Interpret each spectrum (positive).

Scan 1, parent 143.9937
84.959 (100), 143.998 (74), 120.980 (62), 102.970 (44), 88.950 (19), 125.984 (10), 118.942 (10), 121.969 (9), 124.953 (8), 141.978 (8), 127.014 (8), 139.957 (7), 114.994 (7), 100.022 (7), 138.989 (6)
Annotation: Likely inorganic or metal-containing ion. Observed at 600 s.

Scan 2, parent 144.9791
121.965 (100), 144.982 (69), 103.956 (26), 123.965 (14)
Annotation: Likely inorganic or metal-containing ion. Observed at 572 s.

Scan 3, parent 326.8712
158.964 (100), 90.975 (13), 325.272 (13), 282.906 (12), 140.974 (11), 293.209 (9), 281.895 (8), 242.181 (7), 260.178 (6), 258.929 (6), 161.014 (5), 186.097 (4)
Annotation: Likely inorganic or metal-containing ion. A better scan would help confirm this. Observed at 581 s.

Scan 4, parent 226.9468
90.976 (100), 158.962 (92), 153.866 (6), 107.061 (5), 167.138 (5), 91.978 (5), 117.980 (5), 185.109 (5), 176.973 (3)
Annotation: Likely inorganic or metal-containing ion. A better scan would help confirm this. Observed at 596 s.

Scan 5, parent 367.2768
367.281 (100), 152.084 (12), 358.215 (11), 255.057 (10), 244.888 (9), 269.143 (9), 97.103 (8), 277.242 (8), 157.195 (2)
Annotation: Low-mass fragments fit 157.195 C11H25+, 97.103 C7H13+. Observed at 440 s.

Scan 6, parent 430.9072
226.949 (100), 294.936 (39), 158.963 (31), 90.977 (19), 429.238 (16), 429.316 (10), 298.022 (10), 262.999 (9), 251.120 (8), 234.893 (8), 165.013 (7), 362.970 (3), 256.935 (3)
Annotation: Likely inorganic or metal-containing ion. Observed at 594 s.

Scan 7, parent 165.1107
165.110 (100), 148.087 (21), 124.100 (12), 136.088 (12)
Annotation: Best ion formula, uncertain: C6H14N4Na+. A better scan would help confirm this. Observed at 594 s.

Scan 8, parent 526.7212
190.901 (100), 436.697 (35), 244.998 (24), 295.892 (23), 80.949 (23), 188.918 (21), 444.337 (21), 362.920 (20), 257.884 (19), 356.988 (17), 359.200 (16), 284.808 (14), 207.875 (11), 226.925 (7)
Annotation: Likely inorganic or metal-containing ion. A better scan would help confirm this. Observed at 562 s.

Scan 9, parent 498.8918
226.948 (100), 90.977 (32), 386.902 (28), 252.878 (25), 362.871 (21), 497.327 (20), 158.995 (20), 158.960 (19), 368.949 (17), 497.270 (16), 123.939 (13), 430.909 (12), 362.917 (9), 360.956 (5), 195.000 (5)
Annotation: Likely inorganic or metal-containing ion. A better scan would help confirm this. Observed at 593 s.

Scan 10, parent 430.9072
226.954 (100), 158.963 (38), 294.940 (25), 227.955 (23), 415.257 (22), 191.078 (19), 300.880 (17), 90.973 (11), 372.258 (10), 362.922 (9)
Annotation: Likely inorganic or metal-containing ion. Observed at 593 s.

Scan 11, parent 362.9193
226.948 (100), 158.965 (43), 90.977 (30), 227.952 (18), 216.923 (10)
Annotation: Likely inorganic or metal-containing ion. Observed at 593 s.

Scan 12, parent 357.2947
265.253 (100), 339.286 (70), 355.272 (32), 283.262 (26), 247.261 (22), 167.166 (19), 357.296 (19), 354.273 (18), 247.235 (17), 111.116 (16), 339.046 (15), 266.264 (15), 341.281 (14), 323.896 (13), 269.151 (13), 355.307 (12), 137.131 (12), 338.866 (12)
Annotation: Mass differences fit H2O to 339.286. Low-mass fragments fit 111.116 C8H15+. Observed at 442 s.

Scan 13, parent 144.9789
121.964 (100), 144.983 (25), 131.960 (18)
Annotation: Likely inorganic or metal-containing ion. A better scan would help confirm this. Observed at 514 s.

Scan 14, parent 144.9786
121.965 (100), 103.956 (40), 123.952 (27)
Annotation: Likely inorganic or metal-containing ion. A better scan would help confirm this. Observed at 503 s.

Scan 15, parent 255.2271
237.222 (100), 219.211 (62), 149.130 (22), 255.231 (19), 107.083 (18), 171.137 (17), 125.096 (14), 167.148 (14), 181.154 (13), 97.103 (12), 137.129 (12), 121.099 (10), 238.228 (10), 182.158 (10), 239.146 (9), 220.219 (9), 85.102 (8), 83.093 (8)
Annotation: Not annotated. Observed at 429 s.

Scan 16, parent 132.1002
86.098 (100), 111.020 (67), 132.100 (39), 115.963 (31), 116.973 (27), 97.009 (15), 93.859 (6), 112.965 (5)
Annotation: C6H14NO2+; most likely C6H13NO2 as [M+H]+. No structure assigned. Some main peaks are unassigned, so the spectrum may be mixed. Observed at 481 s.

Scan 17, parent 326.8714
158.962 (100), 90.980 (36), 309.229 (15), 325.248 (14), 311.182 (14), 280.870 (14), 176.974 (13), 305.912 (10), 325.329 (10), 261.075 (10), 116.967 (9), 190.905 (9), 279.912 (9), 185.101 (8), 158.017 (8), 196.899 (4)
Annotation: Likely inorganic or metal-containing ion. A better scan would help confirm this. Observed at 584 s.

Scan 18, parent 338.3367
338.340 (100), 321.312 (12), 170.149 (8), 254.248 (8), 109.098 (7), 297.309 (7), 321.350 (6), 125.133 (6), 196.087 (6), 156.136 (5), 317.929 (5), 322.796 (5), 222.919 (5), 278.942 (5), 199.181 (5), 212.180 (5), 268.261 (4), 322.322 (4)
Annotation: Mass differences fit NH3 to 321.312. Low-mass fragments fit 125.133 C9H17+. Observed at 504 s.

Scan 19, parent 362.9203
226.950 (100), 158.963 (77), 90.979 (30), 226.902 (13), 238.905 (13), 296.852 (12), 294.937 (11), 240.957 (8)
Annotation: Likely inorganic or metal-containing ion. Observed at 594 s.

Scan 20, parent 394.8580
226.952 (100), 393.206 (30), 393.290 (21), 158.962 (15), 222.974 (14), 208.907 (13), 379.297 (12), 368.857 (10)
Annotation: Likely inorganic or metal-containing ion. A better scan would help confirm this. Observed at 572 s.

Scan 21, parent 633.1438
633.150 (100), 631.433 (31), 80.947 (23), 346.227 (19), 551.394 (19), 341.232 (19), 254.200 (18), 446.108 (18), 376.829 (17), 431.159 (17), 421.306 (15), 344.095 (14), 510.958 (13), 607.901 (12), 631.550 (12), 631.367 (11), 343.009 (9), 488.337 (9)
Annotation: Best ion formula, uncertain: C27H30NaO16+. A better scan would help confirm this. Observed at 490 s.

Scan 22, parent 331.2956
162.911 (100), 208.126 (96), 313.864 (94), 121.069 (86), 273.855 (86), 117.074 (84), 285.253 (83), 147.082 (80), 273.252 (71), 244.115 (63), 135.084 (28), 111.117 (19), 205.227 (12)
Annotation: Mass differences fit C2H6O to 285.253. Low-mass fragments fit 111.117 C8H15+. Observed at 474 s.

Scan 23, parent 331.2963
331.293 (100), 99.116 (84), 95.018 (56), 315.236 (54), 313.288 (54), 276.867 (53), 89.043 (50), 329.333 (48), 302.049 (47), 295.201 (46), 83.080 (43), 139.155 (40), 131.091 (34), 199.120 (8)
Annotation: Mass differences fit H2O to 313.288. Low-mass fragments fit 99.116 C7H15+. Observed at 455 s.

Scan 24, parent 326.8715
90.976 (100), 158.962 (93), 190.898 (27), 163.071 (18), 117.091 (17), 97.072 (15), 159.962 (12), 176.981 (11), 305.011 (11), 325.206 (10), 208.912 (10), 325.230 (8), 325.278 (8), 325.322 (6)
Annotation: Likely inorganic or metal-containing ion. A better scan would help confirm this. Observed at 583 s.

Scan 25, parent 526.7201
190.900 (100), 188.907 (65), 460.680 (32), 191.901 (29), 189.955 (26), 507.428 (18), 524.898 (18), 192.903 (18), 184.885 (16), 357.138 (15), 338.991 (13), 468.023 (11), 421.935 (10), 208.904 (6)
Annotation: Likely inorganic or metal-containing ion. A better scan would help confirm this. Observed at 566 s.

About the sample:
Sample origin: Homo sapiens
Mass spectrometer: maXis
This injection: method: C18 reverse phase, ESI positive, maXis; material: facial skin swab; clinical group: healthy; extract: ethanol-water 1:1
Project: Shiseido skin samples
Tags: skin, beauty products
